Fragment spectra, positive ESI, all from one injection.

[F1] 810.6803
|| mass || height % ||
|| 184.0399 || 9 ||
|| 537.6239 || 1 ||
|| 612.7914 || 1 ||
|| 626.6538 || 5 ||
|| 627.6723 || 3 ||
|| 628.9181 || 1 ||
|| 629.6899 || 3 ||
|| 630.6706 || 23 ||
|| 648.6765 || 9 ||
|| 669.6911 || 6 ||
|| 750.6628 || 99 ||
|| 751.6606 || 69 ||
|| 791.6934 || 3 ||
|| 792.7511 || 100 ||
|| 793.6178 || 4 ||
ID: Ion formula probably C48H92NO8+. This scan alone may not settle the call. It comes off at 1415 s.

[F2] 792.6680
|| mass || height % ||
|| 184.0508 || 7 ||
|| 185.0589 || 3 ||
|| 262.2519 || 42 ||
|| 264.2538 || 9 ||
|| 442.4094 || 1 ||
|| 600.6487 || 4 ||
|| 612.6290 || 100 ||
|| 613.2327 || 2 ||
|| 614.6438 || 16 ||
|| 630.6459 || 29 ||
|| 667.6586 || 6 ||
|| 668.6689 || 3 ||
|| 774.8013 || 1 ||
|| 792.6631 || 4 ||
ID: A weak lead: HexCer 42:2;O2, C48H91NO8, [M+H-H2O]+. It comes off at 1423 s.

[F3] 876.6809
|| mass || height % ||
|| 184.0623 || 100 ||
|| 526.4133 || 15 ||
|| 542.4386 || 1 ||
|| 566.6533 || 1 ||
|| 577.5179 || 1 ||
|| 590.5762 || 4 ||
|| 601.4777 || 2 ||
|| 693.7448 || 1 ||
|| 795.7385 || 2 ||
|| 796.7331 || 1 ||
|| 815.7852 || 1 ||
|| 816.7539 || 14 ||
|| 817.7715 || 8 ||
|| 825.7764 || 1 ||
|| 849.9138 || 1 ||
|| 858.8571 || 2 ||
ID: Ion formula probably C52H95NO7P+. This scan alone may not settle the call. Some main peaks are unassigned, so the spectrum may be mixed. It comes off at 1424 s.

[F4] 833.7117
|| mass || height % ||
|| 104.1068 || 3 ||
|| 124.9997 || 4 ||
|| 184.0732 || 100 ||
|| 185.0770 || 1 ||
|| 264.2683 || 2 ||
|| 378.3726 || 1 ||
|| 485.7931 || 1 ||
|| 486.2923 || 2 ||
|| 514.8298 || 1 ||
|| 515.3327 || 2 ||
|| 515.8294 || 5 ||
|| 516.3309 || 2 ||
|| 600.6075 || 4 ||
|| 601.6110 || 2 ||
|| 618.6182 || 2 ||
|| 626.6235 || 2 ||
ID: A weak lead: SM 42:0;O3, C47H97N2O7P, [M+H]+. This scan alone may not settle the call. It comes off at 1425 s.

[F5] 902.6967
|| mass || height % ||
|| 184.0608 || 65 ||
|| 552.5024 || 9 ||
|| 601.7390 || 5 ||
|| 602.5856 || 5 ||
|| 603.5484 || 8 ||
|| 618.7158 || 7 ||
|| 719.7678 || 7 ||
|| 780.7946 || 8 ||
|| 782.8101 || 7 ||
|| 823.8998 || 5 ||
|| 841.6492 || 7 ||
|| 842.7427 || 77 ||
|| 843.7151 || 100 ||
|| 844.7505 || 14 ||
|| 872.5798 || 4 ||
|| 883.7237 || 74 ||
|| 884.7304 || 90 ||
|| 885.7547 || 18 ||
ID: Ion formula probably C54H97NO7P+. This scan alone may not settle the call. It comes off at 1430 s.

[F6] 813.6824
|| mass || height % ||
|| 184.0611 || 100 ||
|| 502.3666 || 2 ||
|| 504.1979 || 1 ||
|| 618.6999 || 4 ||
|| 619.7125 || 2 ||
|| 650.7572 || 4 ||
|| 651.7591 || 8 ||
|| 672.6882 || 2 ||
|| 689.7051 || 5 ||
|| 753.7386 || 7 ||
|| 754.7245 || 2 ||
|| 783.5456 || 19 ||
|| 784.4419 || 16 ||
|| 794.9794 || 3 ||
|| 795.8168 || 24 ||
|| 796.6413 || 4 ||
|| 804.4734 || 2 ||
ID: Ion formula C47H94N2O6P+; adduct and structure open. This scan alone may not settle the call. It comes off at 1433 s.

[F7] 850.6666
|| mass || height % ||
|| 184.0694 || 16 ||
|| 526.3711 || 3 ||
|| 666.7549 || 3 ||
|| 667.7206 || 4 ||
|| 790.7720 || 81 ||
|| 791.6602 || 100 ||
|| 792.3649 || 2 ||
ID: Ion formula probably C50H93NO7P+. It comes off at 1434 s.

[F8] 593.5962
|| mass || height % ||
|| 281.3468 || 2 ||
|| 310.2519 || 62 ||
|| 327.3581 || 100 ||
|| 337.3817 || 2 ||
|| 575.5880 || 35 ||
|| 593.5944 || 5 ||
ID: Ion formula probably C38H77N2O2+. Some main peaks are unassigned, so the spectrum may be mixed. It comes off at 1438 s.

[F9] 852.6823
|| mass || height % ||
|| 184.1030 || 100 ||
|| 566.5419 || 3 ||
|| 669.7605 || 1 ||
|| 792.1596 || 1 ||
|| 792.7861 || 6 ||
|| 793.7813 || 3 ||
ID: Ion formula probably C50H95NO7P+. This scan alone may not settle the call. It comes off at 1440 s.

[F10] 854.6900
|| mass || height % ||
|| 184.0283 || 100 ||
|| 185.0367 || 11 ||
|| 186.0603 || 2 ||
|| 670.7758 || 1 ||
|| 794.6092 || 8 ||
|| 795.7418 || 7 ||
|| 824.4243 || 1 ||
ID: Ion formula probably C50H95NO7P+. The selected precursor is its M+2 isotope peak. It comes off at 1441 s.

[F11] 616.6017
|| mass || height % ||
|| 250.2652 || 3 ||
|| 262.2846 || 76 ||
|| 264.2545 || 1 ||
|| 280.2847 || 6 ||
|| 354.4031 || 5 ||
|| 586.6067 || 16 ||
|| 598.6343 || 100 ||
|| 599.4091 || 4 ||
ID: Ion formula C41H78NO2+; adduct and structure open. This scan alone may not settle the call. Some main peaks are unassigned, so the spectrum may be mixed. It comes off at 1453 s.

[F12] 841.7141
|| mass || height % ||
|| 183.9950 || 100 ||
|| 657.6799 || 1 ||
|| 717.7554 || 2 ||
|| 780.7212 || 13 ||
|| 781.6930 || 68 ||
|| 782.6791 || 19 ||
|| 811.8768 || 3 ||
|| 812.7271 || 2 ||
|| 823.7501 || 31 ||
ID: Neutral losses: C2H4O2 to 781.6930. Ion formula probably C49H98N2O6P+. It comes off at 1462 s.

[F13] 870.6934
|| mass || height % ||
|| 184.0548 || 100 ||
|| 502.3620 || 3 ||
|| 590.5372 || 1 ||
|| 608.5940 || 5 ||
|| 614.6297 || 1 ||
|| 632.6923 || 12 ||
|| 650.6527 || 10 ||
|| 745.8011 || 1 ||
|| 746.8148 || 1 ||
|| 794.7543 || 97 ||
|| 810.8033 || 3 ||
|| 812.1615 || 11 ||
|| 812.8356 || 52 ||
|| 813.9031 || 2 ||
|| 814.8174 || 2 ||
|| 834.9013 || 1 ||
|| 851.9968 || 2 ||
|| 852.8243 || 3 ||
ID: Ion formula probably C50H97NO8P+. This scan alone may not settle the call. Some main peaks are unassigned, so the spectrum may be mixed. It comes off at 1466 s.

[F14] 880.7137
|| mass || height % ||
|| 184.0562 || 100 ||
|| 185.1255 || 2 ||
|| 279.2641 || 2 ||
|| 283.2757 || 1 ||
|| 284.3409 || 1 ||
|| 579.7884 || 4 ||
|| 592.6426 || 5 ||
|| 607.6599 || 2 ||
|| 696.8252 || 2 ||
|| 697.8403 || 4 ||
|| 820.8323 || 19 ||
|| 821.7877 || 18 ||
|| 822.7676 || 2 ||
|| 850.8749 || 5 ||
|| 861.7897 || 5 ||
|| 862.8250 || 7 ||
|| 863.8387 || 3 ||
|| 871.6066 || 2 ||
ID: Ion formula probably C52H99NO7P+. This scan alone may not settle the call. It comes off at 1466 s.

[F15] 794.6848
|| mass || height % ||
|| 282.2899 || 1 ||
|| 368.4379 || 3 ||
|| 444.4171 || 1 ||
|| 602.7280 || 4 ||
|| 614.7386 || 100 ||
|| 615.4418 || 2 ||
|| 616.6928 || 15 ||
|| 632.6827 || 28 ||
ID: Ion formula C48H92NO7+; adduct and structure open. This scan alone may not settle the call. Some main peaks are unassigned, so the spectrum may be mixed. It comes off at 1468 s.

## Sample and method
Source: Homo sapiens
Acquired on: LTQ Velos ETD
Study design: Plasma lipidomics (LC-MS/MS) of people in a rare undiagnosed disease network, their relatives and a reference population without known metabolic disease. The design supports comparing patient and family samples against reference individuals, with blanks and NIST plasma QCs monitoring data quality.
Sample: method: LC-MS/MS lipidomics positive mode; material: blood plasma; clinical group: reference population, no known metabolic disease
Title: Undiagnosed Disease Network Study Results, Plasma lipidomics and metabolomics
